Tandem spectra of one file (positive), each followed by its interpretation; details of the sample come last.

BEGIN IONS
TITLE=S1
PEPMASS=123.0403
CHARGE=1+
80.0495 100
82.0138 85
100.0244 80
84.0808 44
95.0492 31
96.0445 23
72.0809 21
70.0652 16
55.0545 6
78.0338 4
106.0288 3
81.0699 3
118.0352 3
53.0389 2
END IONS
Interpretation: Likely magnesium adduct ion: MgC4H7N2O+. It comes off at 142 s.

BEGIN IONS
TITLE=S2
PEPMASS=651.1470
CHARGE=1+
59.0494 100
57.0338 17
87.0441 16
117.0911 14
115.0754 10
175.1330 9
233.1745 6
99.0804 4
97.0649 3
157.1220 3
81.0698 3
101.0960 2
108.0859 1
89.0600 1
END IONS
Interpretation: Low-mass fragments fit 117.0911 C6H13O2+, 115.0754 C6H11O2+, 87.0441 C4H7O2+, 59.0494 C3H7O+, 57.0338 C3H5O+. It comes off at 272 s.

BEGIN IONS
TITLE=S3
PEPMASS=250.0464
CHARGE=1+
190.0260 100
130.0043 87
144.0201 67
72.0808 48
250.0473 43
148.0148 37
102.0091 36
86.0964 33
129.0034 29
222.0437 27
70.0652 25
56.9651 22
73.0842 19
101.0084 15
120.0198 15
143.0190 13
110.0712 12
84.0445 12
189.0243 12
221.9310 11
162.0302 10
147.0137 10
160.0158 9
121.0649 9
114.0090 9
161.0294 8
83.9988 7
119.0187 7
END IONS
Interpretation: Losses from the precursor: C2H4O2 to 190.0260. Low-mass fragments fit 86.0964 C5H12N+, 84.0445 C4H6NO+, 72.0808 C4H10N+, 70.0652 C4H8N+. Commonly read as 86.0964 (leucine or isoleucine immonium), 70.0652 (proline immonium), though other structures fit. It comes off at 66 s.

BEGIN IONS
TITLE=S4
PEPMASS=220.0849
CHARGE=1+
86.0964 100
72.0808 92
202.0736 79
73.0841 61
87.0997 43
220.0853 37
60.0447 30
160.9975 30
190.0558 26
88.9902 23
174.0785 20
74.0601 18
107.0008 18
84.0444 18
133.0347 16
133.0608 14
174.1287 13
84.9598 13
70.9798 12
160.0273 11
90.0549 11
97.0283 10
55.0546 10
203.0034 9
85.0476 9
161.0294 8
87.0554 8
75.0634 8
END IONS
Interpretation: Losses from the precursor: H2O to 202.0736, CH2O2 to 174.0785. Low-mass fragments fit 97.0283 C5H5O2+, 90.0549 C3H8NO2+, 87.0554 C3H7N2O+, 86.0964 C5H12N+, 84.0444 C4H6NO+, 74.0601 C3H8NO+, 72.0808 C4H10N+, 60.0447 C2H6NO+, 55.0546 C4H7+. Commonly read as 86.0964 (leucine or isoleucine immonium), 84.0444 (glutamate or glutamine fragment), though other structures fit. It comes off at 22 s.

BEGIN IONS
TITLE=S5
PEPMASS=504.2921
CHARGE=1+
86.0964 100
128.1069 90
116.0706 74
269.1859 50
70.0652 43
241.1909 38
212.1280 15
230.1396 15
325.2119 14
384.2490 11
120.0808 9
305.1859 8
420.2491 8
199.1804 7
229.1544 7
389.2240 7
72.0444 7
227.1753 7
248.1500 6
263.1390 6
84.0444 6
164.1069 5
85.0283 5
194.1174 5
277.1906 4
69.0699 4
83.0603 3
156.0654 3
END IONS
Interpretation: Likely formula C23H41N3O9 ([M+H]+, ion C23H42N3O9+). It comes off at 145 s.
Peaks:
  m/z 70.0652 C4H8N+
  m/z 72.0444 C3H6NO+
  m/z 84.0444 C4H6NO+
  m/z 85.0283 C4H5O2+
  m/z 86.0964 C5H12N+
  m/z 116.0706 C5H10NO2+
  m/z 120.0808 C8H10N+
  m/z 128.1069 C7H14NO+
  m/z 164.1069 C10H14NO+
  m/z 194.1174 C11H16NO2+
  m/z 199.1804 C11H23N2O+
  m/z 212.1280 C11H18NO3+
  m/z 227.1753 C12H23N2O2+
  m/z 229.1544 C11H21N2O3+
  m/z 230.1396 C11H20NO4+
  m/z 241.1909 C13H25N2O2+
  m/z 248.1500 C11H22NO5+
  m/z 263.1390 C14H19N2O3+
  m/z 269.1859 C14H25N2O3+
  m/z 277.1906 C16H25N2O2+
  m/z 325.2119 C17H29N2O4+
  m/z 384.2490 C19H34N3O5+
  m/z 420.2491 C22H34N3O5+ (loss of CH8O4)

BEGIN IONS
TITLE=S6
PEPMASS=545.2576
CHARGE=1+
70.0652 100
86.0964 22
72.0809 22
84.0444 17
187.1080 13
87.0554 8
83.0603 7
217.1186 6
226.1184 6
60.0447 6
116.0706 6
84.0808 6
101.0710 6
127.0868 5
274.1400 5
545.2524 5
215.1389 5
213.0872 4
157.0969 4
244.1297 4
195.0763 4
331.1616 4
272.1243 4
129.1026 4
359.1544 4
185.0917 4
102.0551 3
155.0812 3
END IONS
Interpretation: Low-mass fragments fit 116.0706 C5H10NO2+, 101.0710 C4H9N2O+, 87.0554 C3H7N2O+, 86.0964 C5H12N+, 84.0808 C5H10N+, 84.0444 C4H6NO+, 83.0603 C4H7N2+, 72.0809 C4H10N+, 70.0652 C4H8N+, 60.0447 C2H6NO+. Commonly read as 86.0964 (leucine or isoleucine immonium), 84.0444 (glutamate or glutamine fragment), 70.0652 (proline immonium), though other structures fit. It comes off at 124 s.

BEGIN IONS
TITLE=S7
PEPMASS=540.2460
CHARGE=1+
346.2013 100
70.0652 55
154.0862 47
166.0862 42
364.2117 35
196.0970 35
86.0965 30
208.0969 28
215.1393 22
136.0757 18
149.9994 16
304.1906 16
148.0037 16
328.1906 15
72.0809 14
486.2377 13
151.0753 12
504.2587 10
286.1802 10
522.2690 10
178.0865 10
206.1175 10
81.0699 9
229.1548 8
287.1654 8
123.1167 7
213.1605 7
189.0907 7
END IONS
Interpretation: Low-mass fragments fit 166.0862 C9H12NO2+, 154.0862 C8H12NO2+, 151.0753 C9H11O2+, 136.0757 C8H10NO+, 123.1167 C9H15+, 86.0965 C5H12N+, 81.0699 C6H9+, 72.0809 C4H10N+, 70.0652 C4H8N+. Commonly read as 136.0757 (tyrosine immonium), 86.0965 (leucine or isoleucine immonium), 70.0652 (proline immonium), though other structures fit. It comes off at 152 s.

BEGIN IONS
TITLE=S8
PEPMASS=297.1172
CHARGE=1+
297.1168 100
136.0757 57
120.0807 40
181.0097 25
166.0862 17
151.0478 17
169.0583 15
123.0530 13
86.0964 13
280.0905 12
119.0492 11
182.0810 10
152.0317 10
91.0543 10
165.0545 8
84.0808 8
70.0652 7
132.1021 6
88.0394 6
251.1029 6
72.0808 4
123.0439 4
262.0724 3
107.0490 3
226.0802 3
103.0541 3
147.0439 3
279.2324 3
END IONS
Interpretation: Losses from the precursor: NH3 to 280.0905. Low-mass fragments fit 132.1021 C6H14NO2+, 123.0439 C7H7O2+, 107.0490 C7H7O+, 103.0541 C8H7+, 91.0543 C7H7+, 88.0394 C3H6NO2+, 86.0964 C5H12N+, 84.0808 C5H10N+, 72.0808 C4H10N+, 70.0652 C4H8N+. Commonly read as 91.0543 (benzyl or tropylium), 86.0964 (leucine or isoleucine immonium), though other structures fit. Tentative formulas, best first: C10H18N4NaO5+ (97% of fragment height). It comes off at 30 s.

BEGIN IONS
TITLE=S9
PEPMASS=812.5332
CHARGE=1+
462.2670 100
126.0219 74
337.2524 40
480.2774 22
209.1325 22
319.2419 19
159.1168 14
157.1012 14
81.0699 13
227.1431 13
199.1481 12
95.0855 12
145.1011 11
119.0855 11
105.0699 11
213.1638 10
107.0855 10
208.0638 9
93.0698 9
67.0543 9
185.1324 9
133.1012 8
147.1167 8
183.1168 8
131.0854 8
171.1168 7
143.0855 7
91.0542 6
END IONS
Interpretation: Low-mass fragments fit 171.1168 C13H15+, 159.1168 C12H15+, 157.1012 C12H13+, 147.1167 C11H15+, 145.1011 C11H13+, 143.0855 C11H11+, 133.1012 C10H13+, 131.0854 C10H11+, 119.0855 C9H11+, 107.0855 C8H11+, 105.0699 C8H9+, 95.0855 C7H11+, 93.0698 C7H9+, 91.0542 C7H7+, 81.0699 C6H9+, 67.0543 C5H7+. It comes off at 184 s.

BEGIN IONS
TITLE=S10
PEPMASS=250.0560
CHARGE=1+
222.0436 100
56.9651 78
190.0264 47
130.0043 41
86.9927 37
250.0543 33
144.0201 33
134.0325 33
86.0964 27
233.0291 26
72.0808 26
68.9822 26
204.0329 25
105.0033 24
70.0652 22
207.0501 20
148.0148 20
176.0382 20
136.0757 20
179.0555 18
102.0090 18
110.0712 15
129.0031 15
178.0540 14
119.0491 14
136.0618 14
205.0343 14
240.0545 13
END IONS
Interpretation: Losses from the precursor: NH3 to 233.0291, HNCO to 207.0501, CH3NO to 205.0343. Low-mass fragments fit 136.0618 C5H6N5+. It comes off at 40 s.

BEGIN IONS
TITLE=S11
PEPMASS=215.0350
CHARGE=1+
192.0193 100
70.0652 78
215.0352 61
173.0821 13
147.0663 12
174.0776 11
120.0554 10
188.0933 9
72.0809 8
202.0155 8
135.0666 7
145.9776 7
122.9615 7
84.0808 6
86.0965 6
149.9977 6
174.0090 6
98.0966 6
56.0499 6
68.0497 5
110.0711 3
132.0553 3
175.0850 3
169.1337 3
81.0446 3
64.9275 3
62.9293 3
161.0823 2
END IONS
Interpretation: Likely iron adduct ion: FeC6H13N3O2+. It comes off at 262 s.

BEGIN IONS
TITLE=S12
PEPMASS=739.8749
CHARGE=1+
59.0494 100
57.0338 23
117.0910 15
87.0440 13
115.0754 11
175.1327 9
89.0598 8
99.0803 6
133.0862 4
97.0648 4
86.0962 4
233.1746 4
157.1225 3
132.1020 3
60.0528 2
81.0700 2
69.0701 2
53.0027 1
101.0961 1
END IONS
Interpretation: Low-mass fragments fit 117.0910 C6H13O2+, 115.0754 C6H11O2+, 99.0803 C6H11O+, 89.0598 C4H9O2+, 87.0440 C4H7O2+, 59.0494 C3H7O+, 57.0338 C3H5O+. It comes off at 249 s.

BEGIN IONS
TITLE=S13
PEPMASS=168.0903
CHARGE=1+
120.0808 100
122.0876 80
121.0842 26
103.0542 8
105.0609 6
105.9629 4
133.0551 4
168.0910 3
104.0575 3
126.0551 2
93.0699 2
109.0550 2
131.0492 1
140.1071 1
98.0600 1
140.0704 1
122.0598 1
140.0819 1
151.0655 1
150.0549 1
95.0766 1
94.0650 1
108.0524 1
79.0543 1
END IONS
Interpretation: Low-mass fragments fit 120.0808 C8H10N+, 103.0542 C8H7+. Commonly read as 120.0808 (phenylalanine immonium), though other structures fit. It comes off at 51 s.

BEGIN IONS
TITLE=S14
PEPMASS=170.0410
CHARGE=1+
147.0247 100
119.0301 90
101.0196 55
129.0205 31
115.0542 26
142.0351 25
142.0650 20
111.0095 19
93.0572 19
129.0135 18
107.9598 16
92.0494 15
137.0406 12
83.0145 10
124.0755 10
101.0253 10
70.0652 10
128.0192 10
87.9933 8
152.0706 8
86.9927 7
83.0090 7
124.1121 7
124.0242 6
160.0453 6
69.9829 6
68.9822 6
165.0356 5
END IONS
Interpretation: Low-mass fragments fit 70.0652 C4H8N+. It comes off at 66 s.

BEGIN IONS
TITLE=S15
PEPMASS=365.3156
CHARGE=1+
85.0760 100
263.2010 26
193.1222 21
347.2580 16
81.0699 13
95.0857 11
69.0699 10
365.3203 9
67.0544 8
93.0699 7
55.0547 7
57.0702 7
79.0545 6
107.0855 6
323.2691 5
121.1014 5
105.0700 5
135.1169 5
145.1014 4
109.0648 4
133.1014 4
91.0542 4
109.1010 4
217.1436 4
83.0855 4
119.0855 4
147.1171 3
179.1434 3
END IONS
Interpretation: Likely formula C22H40N2O2 ([M+H]+, ion C22H41N2O2+). It comes off at 198 s.
Peaks:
  m/z 55.0547 C4H7+
  m/z 57.0702 C4H9+
  m/z 67.0544 C5H7+
  m/z 69.0699 C5H9+
  m/z 79.0545 C6H7+
  m/z 81.0699 C6H9+
  m/z 85.0760 C4H9N2+
  m/z 91.0542 C7H7+
  m/z 93.0699 C7H9+
  m/z 95.0857 C7H11+
  m/z 105.0700 C8H9+
  m/z 107.0855 C8H11+
  m/z 109.0648 C7H9O+
  m/z 121.1014 C9H13+
  m/z 133.1014 C10H13+
  m/z 135.1169 C10H15+
  m/z 145.1014 C11H13+
  m/z 193.1222 C12H17O2+
  m/z 263.2010 C17H27O2+
  m/z 323.2691 C19H35N2O2+ (loss of C3H6)
  m/z 365.3203 precursor

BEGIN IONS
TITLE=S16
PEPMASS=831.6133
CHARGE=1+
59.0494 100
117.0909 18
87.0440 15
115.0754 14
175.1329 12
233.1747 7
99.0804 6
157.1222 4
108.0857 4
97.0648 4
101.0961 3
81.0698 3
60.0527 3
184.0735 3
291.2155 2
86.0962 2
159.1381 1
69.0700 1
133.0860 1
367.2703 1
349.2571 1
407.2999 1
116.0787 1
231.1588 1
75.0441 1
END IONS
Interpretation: Low-mass fragments fit 117.0909 C6H13O2+, 115.0754 C6H11O2+, 99.0804 C6H11O+, 87.0440 C4H7O2+, 59.0494 C3H7O+. It comes off at 238 s.

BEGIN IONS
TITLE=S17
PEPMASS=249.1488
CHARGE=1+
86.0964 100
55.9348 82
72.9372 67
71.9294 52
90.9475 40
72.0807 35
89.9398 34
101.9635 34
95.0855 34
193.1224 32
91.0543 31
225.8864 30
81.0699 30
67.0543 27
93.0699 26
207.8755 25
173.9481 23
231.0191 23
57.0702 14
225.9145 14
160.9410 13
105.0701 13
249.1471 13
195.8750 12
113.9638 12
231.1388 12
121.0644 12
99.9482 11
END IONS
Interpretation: Losses from the precursor: H2O to 231.1388. Low-mass fragments fit 121.0644 C8H9O+, 105.0701 C8H9+, 95.0855 C7H11+, 93.0699 C7H9+, 91.0543 C7H7+, 86.0964 C5H12N+, 81.0699 C6H9+, 72.0807 C4H10N+, 67.0543 C5H7+, 57.0702 C4H9+. Commonly read as 91.0543 (benzyl or tropylium), 86.0964 (leucine or isoleucine immonium), though other structures fit. It comes off at 13 s.

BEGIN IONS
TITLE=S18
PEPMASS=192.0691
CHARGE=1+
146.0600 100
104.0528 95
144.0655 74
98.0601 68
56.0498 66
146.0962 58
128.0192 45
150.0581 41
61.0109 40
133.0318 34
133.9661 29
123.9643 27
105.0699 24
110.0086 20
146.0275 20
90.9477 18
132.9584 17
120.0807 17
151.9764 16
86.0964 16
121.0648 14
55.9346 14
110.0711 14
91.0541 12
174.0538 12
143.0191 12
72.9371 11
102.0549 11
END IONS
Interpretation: Likely N-acetyl-dl-methionine, CSCCC(NC(C)=O)C(=O)O (C7H13NO3S, [M+H]+). Class: Carboxylic acids and derivatives. It comes off at 80 s.
Peaks:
  m/z 56.0498 C3H6N+
  m/z 61.0109 C2H5S+
  m/z 86.0964 C5H12N+
  m/z 91.0541 C7H7+
  m/z 98.0601 C5H8NO+ (loss of C2H6O2S)
  m/z 102.0549 C4H8NO2+ (loss of C3H6OS)
  m/z 104.0528 C4H10NS+ (loss of C3H4O3)
  m/z 133.0318 C5H9O2S+ from *C(CCSC)C(=O)O
  m/z 144.0655 C6H10NO3+ (loss of CH4S)
  m/z 146.0275 C5H8NO2S+ (loss of C2H6O)
  m/z 150.0581 C5H12NO2S+ (loss of C2H2O)
Possible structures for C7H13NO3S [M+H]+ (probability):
  N-acetyl-dl-methionine, CSCCC(NC(C)=O)C(=O)O: 0.84
  other: 0.16

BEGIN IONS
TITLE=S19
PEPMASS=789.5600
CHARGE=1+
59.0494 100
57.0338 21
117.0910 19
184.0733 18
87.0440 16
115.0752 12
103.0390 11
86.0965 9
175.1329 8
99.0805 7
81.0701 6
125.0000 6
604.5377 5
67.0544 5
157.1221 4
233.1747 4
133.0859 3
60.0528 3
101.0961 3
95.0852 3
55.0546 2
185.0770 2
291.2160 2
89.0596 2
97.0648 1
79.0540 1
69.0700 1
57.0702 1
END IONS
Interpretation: Low-mass fragments fit 117.0910 C6H13O2+, 115.0752 C6H11O2+, 103.0390 C4H7O3+, 99.0805 C6H11O+, 87.0440 C4H7O2+, 86.0965 C5H12N+, 81.0701 C6H9+, 59.0494 C3H7O+, 57.0338 C3H5O+. It comes off at 209 s.

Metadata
Sample origin: Mus musculus
Instrument: Q Exactive
This injection: material: small intestine contents; treatment: Trypanosoma cruzi infection; method: C8 reverse phase, positive mode, Q Exactive ddMS2; time: 12 days post infection
Data set: Mice GIMap Small-Intestine Positive
Accession: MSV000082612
